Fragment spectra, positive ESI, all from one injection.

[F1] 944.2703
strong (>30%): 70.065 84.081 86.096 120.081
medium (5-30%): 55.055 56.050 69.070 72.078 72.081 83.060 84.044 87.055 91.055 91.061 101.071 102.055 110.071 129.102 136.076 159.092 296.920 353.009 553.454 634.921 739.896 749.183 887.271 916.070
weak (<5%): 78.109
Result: Small ions: 136.076 C8H10NO+, 129.102 C6H13N2O+, 120.081 C8H10N+, 110.071 C5H8N3+, 102.055 C4H8NO2+, 101.071 C4H9N2O+, 91.055 C7H7+, 87.055 C3H7N2O+, 86.096 C5H12N+, 84.081 C5H10N+, 84.044 C4H6NO+, 83.060 C4H7N2+, 72.081 C4H10N+, 70.065 C4H8N+, 69.070 C5H9+, 56.050 C3H6N+, 55.055 C4H7+. Commonly read as 136.076 (tyrosine immonium), 120.081 (phenylalanine immonium), 110.071 (histidine immonium), though other structures fit. tR 5.0 min.

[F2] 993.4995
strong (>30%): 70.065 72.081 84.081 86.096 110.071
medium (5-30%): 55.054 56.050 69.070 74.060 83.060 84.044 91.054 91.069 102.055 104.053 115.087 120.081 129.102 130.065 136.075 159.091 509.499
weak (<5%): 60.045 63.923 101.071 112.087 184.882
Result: Small ions: 159.091 C10H11N2+, 136.075 C8H10NO+, 130.065 C9H8N+, 129.102 C6H13N2O+, 120.081 C8H10N+, 115.087 C5H11N2O+, 110.071 C5H8N3+, 102.055 C4H8NO2+, 91.054 C7H7+, 86.096 C5H12N+, 84.081 C5H10N+, 84.044 C4H6NO+, 83.060 C4H7N2+, 74.060 C3H8NO+, 72.081 C4H10N+, 70.065 C4H8N+, 69.070 C5H9+, 56.050 C3H6N+, 55.054 C4H7+. Commonly read as 120.081 (phenylalanine immonium), 110.071 (histidine immonium), 86.096 (leucine or isoleucine immonium), though other structures fit. tR 5.0 min.

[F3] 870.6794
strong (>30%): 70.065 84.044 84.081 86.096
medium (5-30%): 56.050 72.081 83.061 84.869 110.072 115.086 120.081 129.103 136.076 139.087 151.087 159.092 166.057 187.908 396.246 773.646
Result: Small ions: 159.092 C10H11N2+, 151.087 C8H11N2O+, 139.087 C7H11N2O+, 136.076 C8H10NO+, 120.081 C8H10N+, 115.086 C5H11N2O+, 110.072 C5H8N3+, 86.096 C5H12N+, 84.081 C5H10N+, 84.044 C4H6NO+, 83.061 C4H7N2+, 72.081 C4H10N+, 70.065 C4H8N+, 56.050 C3H6N+. Commonly read as 120.081 (phenylalanine immonium), 110.072 (histidine immonium), 86.096 (leucine or isoleucine immonium), though other structures fit. tR 5.0 min.

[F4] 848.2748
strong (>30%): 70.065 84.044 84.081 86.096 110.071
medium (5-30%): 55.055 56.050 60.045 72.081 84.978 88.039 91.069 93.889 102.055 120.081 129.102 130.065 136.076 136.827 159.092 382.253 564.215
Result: Small ions: 159.092 C10H11N2+, 136.076 C8H10NO+, 130.065 C9H8N+, 129.102 C6H13N2O+, 120.081 C8H10N+, 110.071 C5H8N3+, 102.055 C4H8NO2+, 88.039 C3H6NO2+, 86.096 C5H12N+, 84.081 C5H10N+, 84.044 C4H6NO+, 72.081 C4H10N+, 70.065 C4H8N+, 60.045 C2H6NO+, 56.050 C3H6N+, 55.055 C4H7+. Commonly read as 159.092 (tryptophan immonium), 136.076 (tyrosine immonium), 120.081 (phenylalanine immonium), though other structures fit. tR 5.1 min.

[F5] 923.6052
strong (>30%): 70.065 [C4H8N+] 72.081 [C4H10N+] 84.044 [C4H6NO+] 84.081 [C5H10N+] 86.096 [C5H12N+]
medium (5-30%): 55.054 [C4H7+] 56.050 [C3H6N+] 60.045 [C2H6NO+] 69.070 [C5H9+] 71.068 74.060 [C3H8NO+] 83.060 [C4H7N2+] 87.099 91.054 [C7H7+] 102.055 [C4H8NO2+] 104.053 110.071 120.081 [C8H10N+] 129.102 [C6H13N2O+] 130.065 [C9H8N+] 136.076 [C8H10NO+] 159.092 [C10H11N2+]
weak (<5%): 61.011 71.918 101.071 [C4H9N2O+] 103.054 [C8H7+] 119.050 141.101 153.064 167.081 [C8H11N2O2+] 184.869 197.972 227.072 394.925 422.738 518.112
Result: Tentative composition C46H87N2O16+. Another ion of the same compound would help confirm this. (p = 0.68). tR 5.1 min.

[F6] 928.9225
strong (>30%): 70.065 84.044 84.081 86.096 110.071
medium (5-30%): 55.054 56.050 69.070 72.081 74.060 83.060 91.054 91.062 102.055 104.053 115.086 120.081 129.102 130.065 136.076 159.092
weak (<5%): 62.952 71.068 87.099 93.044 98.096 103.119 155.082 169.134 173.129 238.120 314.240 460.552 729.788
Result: Small ions: 159.092 C10H11N2+, 136.076 C8H10NO+, 130.065 C9H8N+, 129.102 C6H13N2O+, 120.081 C8H10N+, 115.086 C5H11N2O+, 110.071 C5H8N3+, 102.055 C4H8NO2+, 91.054 C7H7+, 86.096 C5H12N+, 84.081 C5H10N+, 84.044 C4H6NO+, 83.060 C4H7N2+, 74.060 C3H8NO+, 72.081 C4H10N+, 70.065 C4H8N+, 69.070 C5H9+, 56.050 C3H6N+, 55.054 C4H7+. Commonly read as 159.092 (tryptophan immonium), 136.076 (tyrosine immonium), 120.081 (phenylalanine immonium), though other structures fit. tR 5.1 min.

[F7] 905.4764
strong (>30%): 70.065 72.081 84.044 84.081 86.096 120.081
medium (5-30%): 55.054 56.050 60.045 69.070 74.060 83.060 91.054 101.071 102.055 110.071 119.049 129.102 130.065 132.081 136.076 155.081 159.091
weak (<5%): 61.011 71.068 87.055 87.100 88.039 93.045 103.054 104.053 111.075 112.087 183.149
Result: Small ions: 159.091 C10H11N2+, 155.081 C7H11N2O2+, 136.076 C8H10NO+, 132.081 C9H10N+, 130.065 C9H8N+, 129.102 C6H13N2O+, 120.081 C8H10N+, 110.071 C5H8N3+, 102.055 C4H8NO2+, 101.071 C4H9N2O+, 91.054 C7H7+, 86.096 C5H12N+, 84.081 C5H10N+, 84.044 C4H6NO+, 83.060 C4H7N2+, 74.060 C3H8NO+, 72.081 C4H10N+, 70.065 C4H8N+, 69.070 C5H9+, 60.045 C2H6NO+, 56.050 C3H6N+, 55.054 C4H7+. Commonly read as 136.076 (tyrosine immonium), 120.081 (phenylalanine immonium), 110.071 (histidine immonium), though other structures fit. tR 5.1 min.

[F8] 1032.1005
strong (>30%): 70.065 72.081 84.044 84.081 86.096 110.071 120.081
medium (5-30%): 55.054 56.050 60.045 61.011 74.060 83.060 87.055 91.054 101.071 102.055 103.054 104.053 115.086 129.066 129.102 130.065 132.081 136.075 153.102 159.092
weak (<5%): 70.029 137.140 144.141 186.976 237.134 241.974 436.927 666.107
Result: Small ions: 159.092 C10H11N2+, 153.102 C8H13N2O+, 136.075 C8H10NO+, 132.081 C9H10N+, 130.065 C9H8N+, 129.102 C6H13N2O+, 129.066 C5H9N2O2+, 120.081 C8H10N+, 115.086 C5H11N2O+, 110.071 C5H8N3+, 103.054 C8H7+, 102.055 C4H8NO2+, 101.071 C4H9N2O+, 91.054 C7H7+, 87.055 C3H7N2O+, 86.096 C5H12N+, 84.081 C5H10N+, 84.044 C4H6NO+, 83.060 C4H7N2+, 74.060 C3H8NO+, 72.081 C4H10N+, 70.065 C4H8N+, 60.045 C2H6NO+, 56.050 C3H6N+, 55.054 C4H7+. Commonly read as 159.092 (tryptophan immonium), 136.075 (tyrosine immonium), 120.081 (phenylalanine immonium), though other structures fit. tR 5.1 min.

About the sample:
Source: Mus musculus
Mass spectrometer: Q Exactive
This injection: genotype: Baat knockout; extract: 70% methanol; material: cecum
Project: BAAT knockout mouse metabolome
Tags: Mouse, bile acid, BAAT
